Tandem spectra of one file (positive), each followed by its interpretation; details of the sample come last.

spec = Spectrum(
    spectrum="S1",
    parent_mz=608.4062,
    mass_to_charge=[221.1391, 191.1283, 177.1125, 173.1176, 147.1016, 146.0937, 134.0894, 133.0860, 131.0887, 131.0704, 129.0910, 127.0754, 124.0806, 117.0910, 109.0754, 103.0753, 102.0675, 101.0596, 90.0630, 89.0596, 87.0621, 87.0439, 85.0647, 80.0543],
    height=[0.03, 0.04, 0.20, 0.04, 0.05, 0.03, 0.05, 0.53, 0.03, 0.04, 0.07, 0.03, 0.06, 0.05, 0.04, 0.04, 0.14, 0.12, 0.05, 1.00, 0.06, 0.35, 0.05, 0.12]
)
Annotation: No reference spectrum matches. Formula: undetermined. By mass alone: 147.1016 C7H15O3+, 129.0910 C7H13O2+, 101.0596 C5H9O2+, 89.0596 C4H9O2+, 87.0439 C4H7O2+, 85.0647 C5H9O+. Often a marker: 89.0596 (polyethylene glycol unit); isomers are possible. Retention 8.5 min.

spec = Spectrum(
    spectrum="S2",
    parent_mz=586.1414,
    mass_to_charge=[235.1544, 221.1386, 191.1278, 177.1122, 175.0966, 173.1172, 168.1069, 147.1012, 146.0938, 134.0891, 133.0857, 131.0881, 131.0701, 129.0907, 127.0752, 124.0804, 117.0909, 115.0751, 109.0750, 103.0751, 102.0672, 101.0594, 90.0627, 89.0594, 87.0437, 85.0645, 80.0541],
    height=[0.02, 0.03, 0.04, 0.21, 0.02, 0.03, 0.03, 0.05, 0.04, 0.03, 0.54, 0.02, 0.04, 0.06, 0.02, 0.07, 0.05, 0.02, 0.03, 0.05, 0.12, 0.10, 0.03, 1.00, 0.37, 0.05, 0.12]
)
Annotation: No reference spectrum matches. Formula candidates: C24H28NO16+ (score 0.87, explains 85%). If right, neutral C24H24O16, [M+NH4]+. If C24H28NO16+: assigned ions: 177.1122 C8H17O4+, 147.1012 C7H15O3+, 129.0907 C7H13O2+, 117.0909 C6H13O2+, 103.0751 C5H11O2+, 101.0594 C5H9O2+, 89.0594 C4H9O2+, 87.0437 C4H7O2+, 85.0645 C5H9O+. Retention 8.5 min.

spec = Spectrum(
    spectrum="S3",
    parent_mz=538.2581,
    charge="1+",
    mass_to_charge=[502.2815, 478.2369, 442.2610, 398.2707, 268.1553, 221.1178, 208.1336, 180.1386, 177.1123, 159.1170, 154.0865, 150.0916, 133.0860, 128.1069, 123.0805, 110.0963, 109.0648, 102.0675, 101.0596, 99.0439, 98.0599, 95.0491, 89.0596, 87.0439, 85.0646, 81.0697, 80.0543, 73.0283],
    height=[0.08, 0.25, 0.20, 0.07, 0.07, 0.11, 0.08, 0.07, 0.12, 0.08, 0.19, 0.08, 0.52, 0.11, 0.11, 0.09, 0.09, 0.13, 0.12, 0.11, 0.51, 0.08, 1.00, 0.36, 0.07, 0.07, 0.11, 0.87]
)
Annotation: Best ion formula, uncertain: C28H41ClNO7+. Another ion of the same compound would help confirm this. Retention 8.5 min.
Fragment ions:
  73.0283 C3H5O2+
  81.0697 C6H9+
  85.0646 C5H9O+
  87.0439 C4H7O2+
  95.0491 C6H7O+
  98.0599 C5H8NO+
  99.0439 C5H7O2+
  101.0596 C5H9O2+
  109.0648 C7H9O+
  110.0963 C7H12N+
  123.0805 C8H11O+
  128.1069 C7H14NO+
  150.0916 C9H12NO+
  154.0865 C8H12NO2+
  159.1170 C12H15+
  180.1386 C11H18NO+
  208.1336 C12H18NO2+
  221.1178 C13H17O3+

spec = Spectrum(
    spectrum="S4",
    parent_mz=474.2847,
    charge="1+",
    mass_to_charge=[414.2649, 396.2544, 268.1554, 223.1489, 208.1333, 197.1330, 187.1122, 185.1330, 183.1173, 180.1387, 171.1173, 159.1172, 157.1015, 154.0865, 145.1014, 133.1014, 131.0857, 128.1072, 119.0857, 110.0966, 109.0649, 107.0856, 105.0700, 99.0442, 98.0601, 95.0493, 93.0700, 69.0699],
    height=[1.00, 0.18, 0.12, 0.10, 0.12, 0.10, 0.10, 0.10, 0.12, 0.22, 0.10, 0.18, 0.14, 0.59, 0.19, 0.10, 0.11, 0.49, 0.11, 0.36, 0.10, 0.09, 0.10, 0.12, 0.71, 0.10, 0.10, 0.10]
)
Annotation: [M+H-H2O]+ of C27H41NO7; a weak lead is CC(=O)OC(C)C=CC(=O)NC1CC(C)C(CC=C(C)C=CC2OC(C)CC3(CO3)C2O)OC1C or something close to it. Retention 8.5 min.
Structure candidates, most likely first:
  CC(=O)OC(C)C=CC(=O)NC1CC(C)C(CC=C(C)C=CC2OC(C)CC3(CO3)C2O)OC1C as [M+H-H2O]+ 11%
  CC(=O)OC(C)C=CC(=O)NC1CC(C)C(CC=C(C)C=CC2CC3(CO3)CC(C)(O)O2)OC1C as [M+H-H2O]+ 4%
  CC(=O)OC(C)C=CC(=O)NC1CC(C)C(CC=C(C)C=CC2CC3(C=C(C)O2)CO3)OC1C as [M+H]+ (in silico) 3%
  not listed 82%
Fragment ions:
  69.0699 C5H9+
  93.0700 C7H9+
  95.0493 C6H7O+
  98.0601 C5H8NO+
  99.0442 C5H7O2+
  105.0700 C8H9+
  107.0856 C8H11+
  109.0649 C7H9O+
  110.0966 C7H12N+
  119.0857 C9H11+
  128.1072 C7H14NO+
  131.0857 C10H11+
  145.1014 C11H13+
  154.0865 C8H12NO2+
  157.1015 C12H13+
  159.1172 C12H15+
  171.1173 C13H15+
  180.1387 C11H18NO+
  183.1173 C14H15+
  185.1330 C14H17+
  187.1122 C13H15O+
  197.1330 C15H17+
  208.1333 C12H18NO2+
  223.1489 C17H19+
  414.2649 C25H36NO4+ (C2H4O2 lost)

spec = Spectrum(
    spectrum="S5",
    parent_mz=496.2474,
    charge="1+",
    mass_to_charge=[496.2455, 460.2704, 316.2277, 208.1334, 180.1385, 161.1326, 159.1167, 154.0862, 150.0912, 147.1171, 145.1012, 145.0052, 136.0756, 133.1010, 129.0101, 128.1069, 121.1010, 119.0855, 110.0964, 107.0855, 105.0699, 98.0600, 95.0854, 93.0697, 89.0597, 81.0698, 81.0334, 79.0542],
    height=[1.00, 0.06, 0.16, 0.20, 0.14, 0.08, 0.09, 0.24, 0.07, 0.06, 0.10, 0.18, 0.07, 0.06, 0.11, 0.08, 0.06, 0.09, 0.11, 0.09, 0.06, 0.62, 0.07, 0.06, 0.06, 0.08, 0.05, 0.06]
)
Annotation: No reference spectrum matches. Formula candidates: C25H39NO7P+ (score 0.47, explains 100%). By mass alone: 161.1326 C12H17+, 159.1167 C12H15+, 154.0862 C8H12NO2+, 150.0912 C9H12NO+, 147.1171 C11H15+, 145.1012 C11H13+, 136.0756 C8H10NO+, 128.1069 C7H14NO+, 121.1010 C9H13+, 119.0855 C9H11+, 110.0964 C7H12N+, 107.0855 C8H11+, 105.0699 C8H9+, 98.0600 C5H8NO+, 95.0854 C7H11+, 93.0697 C7H9+, 89.0597 C4H9O2+, 81.0698 C6H9+, 81.0334 C5H5O+, 79.0542 C6H7+. Retention 8.5 min.

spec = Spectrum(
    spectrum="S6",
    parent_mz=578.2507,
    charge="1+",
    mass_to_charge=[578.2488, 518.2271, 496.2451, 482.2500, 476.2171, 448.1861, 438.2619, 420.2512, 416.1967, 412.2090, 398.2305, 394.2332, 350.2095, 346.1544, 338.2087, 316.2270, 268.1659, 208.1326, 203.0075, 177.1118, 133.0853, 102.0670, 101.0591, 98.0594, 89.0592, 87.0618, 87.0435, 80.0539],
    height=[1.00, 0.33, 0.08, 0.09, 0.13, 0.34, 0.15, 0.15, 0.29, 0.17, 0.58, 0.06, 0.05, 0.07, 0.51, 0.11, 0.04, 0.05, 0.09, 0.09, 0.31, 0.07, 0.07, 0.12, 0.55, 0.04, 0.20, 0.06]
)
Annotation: [M+Na]+ of C28H42ClNO8; a weak lead is Spliceostatin F, CC(=O)OC(C)C=CC(=O)NC1CC(C)C(CC=C(C)C=CC2CC(O)(CCl)CC(CC(=O)O)O2)OC1C or something close to it. A better scan would help confirm this. Retention 8.5 min.
Structure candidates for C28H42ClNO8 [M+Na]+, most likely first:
  Spliceostatin F, CC(=O)OC(C)C=CC(=O)NC1CC(C)C(CC=C(C)C=CC2CC(O)(CCl)CC(CC(=O)O)O2)OC1C 37%
  not listed 63%
Fragment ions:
  87.0435 C4H7O2+
  98.0594 C5H8NO+
  101.0591 C5H9O2+
  203.0075 C6H9ClNaO4+
  208.1326 C12H18NO2+
  316.2270 C20H30NO2+
  346.1544 C18H26ClNNaO2+
  416.1967 C22H32ClNNaO3+
  438.2619 C25H37NNaO4+
  448.1861 C22H32ClNNaO5+
  476.2171 C24H36ClNNaO5+
  496.2451 C26H39ClNO6+ (C2H3NaO2 lost)
  518.2271 C26H38ClNNaO6+ (C2H4O2 lost)
  578.2488 precursor

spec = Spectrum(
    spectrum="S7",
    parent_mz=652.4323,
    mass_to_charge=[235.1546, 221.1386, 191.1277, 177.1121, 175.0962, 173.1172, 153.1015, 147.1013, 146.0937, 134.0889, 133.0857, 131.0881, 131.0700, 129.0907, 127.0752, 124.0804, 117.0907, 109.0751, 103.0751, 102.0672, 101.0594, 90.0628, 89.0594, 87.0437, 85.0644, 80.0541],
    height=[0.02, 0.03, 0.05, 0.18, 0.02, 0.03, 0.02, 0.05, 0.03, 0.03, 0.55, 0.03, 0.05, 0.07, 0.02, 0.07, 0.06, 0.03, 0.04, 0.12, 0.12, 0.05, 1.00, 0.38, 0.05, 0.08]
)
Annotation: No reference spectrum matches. Formula: undetermined. By mass alone: 129.0907 C7H13O2+, 117.0907 C6H13O2+, 101.0594 C5H9O2+, 89.0594 C4H9O2+, 87.0437 C4H7O2+. Often a marker: 89.0594 (polyethylene glycol unit); isomers are possible. Retention 8.5 min.

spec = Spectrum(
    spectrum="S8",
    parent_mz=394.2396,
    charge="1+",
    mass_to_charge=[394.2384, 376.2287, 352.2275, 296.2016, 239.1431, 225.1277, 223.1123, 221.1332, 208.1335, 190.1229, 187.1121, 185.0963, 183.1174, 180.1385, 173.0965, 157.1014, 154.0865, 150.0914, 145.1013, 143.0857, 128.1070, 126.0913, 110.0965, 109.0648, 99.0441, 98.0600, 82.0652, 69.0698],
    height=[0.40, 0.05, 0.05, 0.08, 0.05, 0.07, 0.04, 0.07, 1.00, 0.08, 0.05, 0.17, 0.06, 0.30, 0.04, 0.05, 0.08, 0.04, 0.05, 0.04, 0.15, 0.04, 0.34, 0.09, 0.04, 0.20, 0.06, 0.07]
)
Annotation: Best ion formula, uncertain: C25H32NO3+. Possibly formed in the source. Retention 8.4 min.
Fragment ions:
  69.0698 C5H9+
  82.0652 C5H8N+
  98.0600 C5H8NO+
  99.0441 C5H7O2+
  109.0648 C7H9O+
  110.0965 C7H12N+
  126.0913 C7H12NO+
  128.1070 C7H14NO+
  145.1013 C11H13+
  154.0865 C8H12NO2+
  157.1014 C12H13+
  173.0965 C12H13O+
  180.1385 C11H18NO+
  183.1174 C14H15+
  185.0963 C13H13O+
  187.1121 C13H15O+
  190.1229 C12H16NO+
  208.1335 C12H18NO2+
  221.1332 C17H17+
  223.1123 C16H15O+
  225.1277 C16H17O+
  239.1431 C17H19O+
  296.2016 C20H26NO+ (C5H6O2 lost)
  352.2275 C23H30NO2+ (C2H2O lost)
  394.2384 precursor

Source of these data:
Sample origin: Burkholderia
Mass spectrometer: Orbitrap ID-X
Study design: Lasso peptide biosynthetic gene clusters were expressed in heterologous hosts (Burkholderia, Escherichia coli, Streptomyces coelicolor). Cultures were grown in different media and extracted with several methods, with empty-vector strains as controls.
Extract: XAD resin
Method: Orbitrap ID-X LC-MS/MS
Medium: M9
Project: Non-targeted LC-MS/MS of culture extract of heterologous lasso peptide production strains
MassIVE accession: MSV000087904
